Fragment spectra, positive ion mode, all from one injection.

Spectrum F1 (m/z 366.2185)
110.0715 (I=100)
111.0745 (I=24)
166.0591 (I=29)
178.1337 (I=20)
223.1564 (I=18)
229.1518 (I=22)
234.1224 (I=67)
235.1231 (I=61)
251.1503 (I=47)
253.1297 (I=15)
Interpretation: Ion C17H28N5O4+, likely [M+H]+ of C17H27N5O4; structure open. A better scan would help confirm this. RT = 113 s.
Chance of each structure for C17H27N5O4 [M+H]+: CC(C)CC(N)C(=O)NC(Cc1cnc[nH]1)C(=O)N1CCCC1C(=O)O 0.34; CCC(C)C(N)C(=O)NC(Cc1cnc[nH]1)C(=O)N1CCCC1C(=O)O 0.08; something else 0.58
Assigned peaks: 253.1297 C11H17N4O3+ (C6H11NO lost); 251.1503 C12H19N4O2+ (C5H9NO2 lost); 235.1231 C16H15N2+ (CH13N3O4 lost); 234.1224 C12H16N3O2+ (C5H12N2O2 lost); 223.1564 C11H19N4O+ (C6H9NO3 lost); 178.1337 C10H16N3+ (C7H12N2O4 lost); 166.0591 C7H8N3O2+; 110.0715 C5H8N3+

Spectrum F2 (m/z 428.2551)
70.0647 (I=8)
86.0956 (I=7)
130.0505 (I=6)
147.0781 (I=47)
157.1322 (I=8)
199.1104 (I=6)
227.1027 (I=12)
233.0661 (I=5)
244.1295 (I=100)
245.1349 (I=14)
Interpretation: Ion C19H34N5O6+, likely [M+H]+ of C19H33N5O6; structure open. Likely class: Polypeptides. A better scan would help confirm this. RT = 113 s.
Chance of each structure for C19H33N5O6 [M+H]+: CCC(C)C(NC(=O)C(C)N)C(=O)N1CCCC1C(=O)NC(CCC(N)=O)C(=O)O (in silico) 0.11; CC(C)CC(NC(=O)C(C)N)C(=O)N1CCCC1C(=O)NC(CCC(N)=O)C(=O)O (in silico) 0.07; something else 0.82
Assigned peaks: 244.1295 C10H18N3O4+ (C9H16N2O2 lost); 233.0661 C10H9N4O3+ (C9H25NO3 lost); 227.1027 C10H15N2O4+; 199.1104 C14H15O+; 147.0781 C5H11N2O3+; 130.0505 C5H8NO3+; 86.0956 C5H12N+; 70.0647 C4H8N+

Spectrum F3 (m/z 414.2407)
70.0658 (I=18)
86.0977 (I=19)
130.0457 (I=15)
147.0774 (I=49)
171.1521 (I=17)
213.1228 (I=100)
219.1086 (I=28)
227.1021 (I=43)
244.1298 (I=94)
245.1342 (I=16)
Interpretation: Ion C18H32N5O6+, likely [M+H]+ of C18H31N5O6; structure open. A better scan would help confirm this. RT = 113 s.
Assigned peaks: 244.1298 C10H18N3O4+ (C8H14N2O2 lost); 227.1021 C10H15N2O4+ (C8H17N3O2 lost); 219.1086 C7H15N4O4+ (C11H17NO2 lost); 213.1228 C10H17N2O3+; 147.0774 C5H11N2O3+; 86.0977 C5H12N+; 70.0658 C4H8N+

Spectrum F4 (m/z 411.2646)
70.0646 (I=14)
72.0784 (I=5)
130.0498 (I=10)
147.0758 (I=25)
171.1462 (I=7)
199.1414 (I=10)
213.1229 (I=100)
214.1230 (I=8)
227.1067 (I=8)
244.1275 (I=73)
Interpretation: [M+H]+ of C20H34N4O5; a weak lead is CC(C)C(N)C(=O)NC(C(=O)N1CCCC1C(=O)N1CCCC1C(=O)O)C(C)C or something close to it. A better scan would help confirm this. RT = 117 s.
Chance of each structure for C20H34N4O5 [M+H]+: CC(C)C(N)C(=O)NC(C(=O)N1CCCC1C(=O)N1CCCC1C(=O)O)C(C)C 0.60; something else 0.40
Assigned peaks: 244.1275 C10H18N3O4+ (C10H17NO lost); 214.1230 C14H16NO+ (C6H19N3O4 lost); 213.1229 C10H17N2O3+ (C10H18N2O2 lost); 147.0758 C5H11N2O3+; 130.0498 C5H8NO3+; 70.0646 C4H8N+

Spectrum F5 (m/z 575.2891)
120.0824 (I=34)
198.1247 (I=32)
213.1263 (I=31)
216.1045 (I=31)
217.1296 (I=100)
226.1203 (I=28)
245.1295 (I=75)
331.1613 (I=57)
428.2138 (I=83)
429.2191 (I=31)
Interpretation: [M+H]+ of C27H38N6O8; a weak lead is NC(=O)CCC(NC(=O)C1CCCN1C(=O)C1CCCN1C(=O)C(N)Cc1ccccc1)C(=O)NC(CO)C(=O)O or something close to it. A better scan would help confirm this. RT = 119 s.
Chance of each structure for C27H38N6O8 [M+H]+: NC(=O)CCC(NC(=O)C1CCCN1C(=O)C1CCCN1C(=O)C(N)Cc1ccccc1)C(=O)NC(CO)C(=O)O 0.59; something else 0.41
Assigned peaks: 217.1296 C8H17N4O3+; 213.1263 C15H17O+; 198.1247 C9H16N3O2+; 120.0824 C8H10N+

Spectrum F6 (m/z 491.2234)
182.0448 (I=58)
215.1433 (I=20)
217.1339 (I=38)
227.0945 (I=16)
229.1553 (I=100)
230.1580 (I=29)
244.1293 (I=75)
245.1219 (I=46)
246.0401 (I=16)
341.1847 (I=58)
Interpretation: Ion C20H35N4O8S+, likely [M+H]+ of C20H34N4O8S; structure open. Likely class: Polypeptides. A better scan would help confirm this. RT = 121 s.
Assigned peaks: 244.1293 C10H18N3O4+; 229.1553 C11H21N2O3+; 217.1339 C13H17N2O+; 215.1433 C15H19O+; 182.0448 C8H8NO4+

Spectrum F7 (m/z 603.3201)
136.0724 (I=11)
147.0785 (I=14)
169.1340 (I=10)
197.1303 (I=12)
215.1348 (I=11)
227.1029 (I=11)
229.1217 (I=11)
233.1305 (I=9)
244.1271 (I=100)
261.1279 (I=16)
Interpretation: [M+H]+ of C29H42N6O8; a weak lead is CC(C)C(N)C(=O)N1CCCC1C(=O)NC(Cc1ccc(O)cc1)C(=O)N1CCCC1C(=O)NC(CCC(N)=O)C(=O)O or something close to it. Likely class: Polypeptides. A better scan would help confirm this. RT = 123 s.
Chance of each structure for C29H42N6O8 [M+H]+: CC(C)C(N)C(=O)N1CCCC1C(=O)NC(Cc1ccc(O)cc1)C(=O)N1CCCC1C(=O)NC(CCC(N)=O)C(=O)O 0.60; something else 0.40
Assigned peaks: 169.1340 C9H17N2O+; 136.0724 C3H10N3O3+

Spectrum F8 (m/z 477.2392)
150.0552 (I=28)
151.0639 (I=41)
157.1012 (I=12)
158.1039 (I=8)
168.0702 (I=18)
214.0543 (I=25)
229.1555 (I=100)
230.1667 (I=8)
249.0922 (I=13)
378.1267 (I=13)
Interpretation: Ion C20H37N4O7S+, likely [M+H]+ of C20H36N4O7S; structure open. A better scan would help confirm this. RT = 125 s.
Chance of each structure for C20H36N4O7S [M+H]+: CCC(C)C(NC(=O)C1CCCN1C(=O)C(CCS(C)=O)NC(=O)C(N)C(C)O)C(=O)O (in silico) 0.07; CC(C)CC(NC(=O)C1CCCN1C(=O)C(CCS(C)=O)NC(=O)C(N)C(C)O)C(=O)O (in silico) 0.03; something else 0.90
Assigned peaks: 229.1555 C11H21N2O3+; 214.0543 C9H12NO3S+; 168.0702 C5H14NO3S+; 157.1012 C12H13+; 150.0552 C8H8NO2+

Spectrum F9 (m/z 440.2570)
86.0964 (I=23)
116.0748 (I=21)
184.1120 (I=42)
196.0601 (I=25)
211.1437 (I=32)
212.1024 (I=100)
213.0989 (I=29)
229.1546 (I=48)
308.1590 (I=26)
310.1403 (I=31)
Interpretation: Ion formula probably C25H34N3O4+. Possibly formed in the source. RT = 125 s.
Assigned peaks: 310.1403 C19H20NO3+ (C6H14N2O lost); 308.1590 C15H22N3O4+ (C10H12 lost); 229.1546 C11H21N2O3+; 212.1024 C9H14N3O3+; 211.1437 C11H19N2O2+; 196.0601 C9H10NO4+; 184.1120 C13H14N+; 86.0964 C5H12N+

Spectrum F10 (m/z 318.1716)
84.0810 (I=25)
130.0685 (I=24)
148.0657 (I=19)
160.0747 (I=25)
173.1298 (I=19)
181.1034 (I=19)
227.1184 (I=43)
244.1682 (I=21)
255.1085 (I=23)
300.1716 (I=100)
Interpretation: Ion formula probably C18H24NO4+. A better scan would help confirm this. Some main peaks are unassigned, so the spectrum may be mixed. RT = 127 s

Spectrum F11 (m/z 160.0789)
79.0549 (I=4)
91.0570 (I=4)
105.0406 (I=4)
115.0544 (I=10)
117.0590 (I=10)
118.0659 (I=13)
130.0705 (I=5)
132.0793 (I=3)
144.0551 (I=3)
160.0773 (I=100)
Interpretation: Ion C10H10NO+, likely [M+H]+ of C10H9NO; structure open. RT = 127 s.
Chance of each structure for C10H9NO [M+H]+: Hydroxymethylquinoline, Cc1cc(O)c2ccccc2n1 0.22; something else 0.78
Assigned peaks: 160.0773 C10H10NO+ precursor; 132.0793 C9H10N+ (CO lost); 118.0659 C8H8N+ (C2H2O lost); 115.0544 C9H7+ (CH3NO lost); 79.0549 C6H7+ (C4H3NO lost)

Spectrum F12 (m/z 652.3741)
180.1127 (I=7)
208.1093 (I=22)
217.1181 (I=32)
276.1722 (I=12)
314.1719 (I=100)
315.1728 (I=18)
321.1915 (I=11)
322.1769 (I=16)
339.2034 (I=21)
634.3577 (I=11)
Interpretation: Ion C30H50N7O9+, likely [M+H]+ of C30H49N7O9; structure open. Likely class: Polypeptides. RT = 127 s.
Chance of each structure for C30H49N7O9 [M+H]+: CC(C)CC(NC(=O)C1CCCN1C(=O)C(N)CCC(N)=O)C(=O)N1CCCC1C(=O)N1CCCC1C(=O)NC(C(=O)O)C(C)O (in silico) 0.13; something else 0.87
Assigned peaks: 634.3577 C30H48N7O8+ (H2O lost); 208.1093 C10H14N3O2+; 180.1127 C9H14N3O+

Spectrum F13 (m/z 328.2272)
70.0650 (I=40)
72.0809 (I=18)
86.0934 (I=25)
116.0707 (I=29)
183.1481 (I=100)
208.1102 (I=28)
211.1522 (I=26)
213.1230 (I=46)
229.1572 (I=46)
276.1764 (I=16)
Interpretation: Ion formula probably C16H30N3O4+. A better scan would help confirm this. RT = 129 s.
Chance of each structure for C16H29N3O4 [M+H]+: Diprotin B, CC(C)CC(NC(=O)C1CCCN1C(=O)C(N)C(C)C)C(=O)O 0.15; CCC(C)C(NC(=O)C1CCCN1C(=O)C(N)C(C)C)C(=O)O 0.15; Ile-Pro-Val, CCC(C)C(N)C(=O)N1CCCC1C(=O)NC(C(=O)O)C(C)C 0.04; something else 0.66
Assigned peaks: 213.1230 C10H17N2O3+ (C6H13NO lost); 183.1481 C10H19N2O+ (C6H11NO3 lost); 116.0707 C5H10NO2+; 72.0809 C4H10N+; 70.0650 C4H8N+

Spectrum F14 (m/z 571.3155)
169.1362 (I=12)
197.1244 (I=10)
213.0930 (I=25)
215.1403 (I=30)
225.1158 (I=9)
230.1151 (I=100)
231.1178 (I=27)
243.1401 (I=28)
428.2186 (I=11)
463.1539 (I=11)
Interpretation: [M+H]+ of C25H42N6O9; a weak lead is CCC(C)C(NC(=O)C(N)CCC(=O)O)C(=O)NC(C(=O)N1CCCC1C(=O)NC(CC(N)=O)C(=O)O)C(C)C or something close to it. A better scan would help confirm this. RT = 129 s.
Chance of each structure for C25H42N6O9 [M+H]+: CCC(C)C(NC(=O)C(N)CCC(=O)O)C(=O)NC(C(=O)N1CCCC1C(=O)NC(CC(N)=O)C(=O)O)C(C)C 0.35; something else 0.65
Assigned peaks: 225.1158 C13H13N4+; 215.1403 C10H19N2O3+; 197.1244 C5H17N4O4+

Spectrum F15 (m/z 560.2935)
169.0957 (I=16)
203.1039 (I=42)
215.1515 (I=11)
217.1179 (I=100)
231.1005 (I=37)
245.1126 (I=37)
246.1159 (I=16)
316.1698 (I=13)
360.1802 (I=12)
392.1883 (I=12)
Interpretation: Ion C24H42N5O10+, likely [M+H]+ of C24H41N5O10; structure open. Likely class: Polypeptides. A better scan would help confirm this. RT = 134 s.
Chance of each structure for C24H41N5O10 [M+H]+: CCC(C)C(NC(=O)C(CCC(=O)O)NC(=O)C(N)C(C)O)C(=O)N1CCCC1C(=O)NC(C(=O)O)C(C)O (in silico) 0.11; CC(C)CC(NC(=O)C(CCC(=O)O)NC(=O)C(N)C(C)O)C(=O)N1CCCC1C(=O)NC(C(=O)O)C(C)O (in silico) 0.07; something else 0.82
Assigned peaks: 392.1883 C17H30NO9+ (C7H12N4O lost); 360.1802 C15H26N3O7+; 316.1698 C10H26N3O8+; 245.1126 C10H17N2O5+; 231.1005 C14H15O3+; 217.1179 C9H17N2O4+; 203.1039 C8H15N2O4+

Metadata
Species: Pseudomonas aeruginosa
Instrument: microTOF LC
Strain: PA14
Genotype: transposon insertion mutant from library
Extract: ethyl acetate/methanol
Data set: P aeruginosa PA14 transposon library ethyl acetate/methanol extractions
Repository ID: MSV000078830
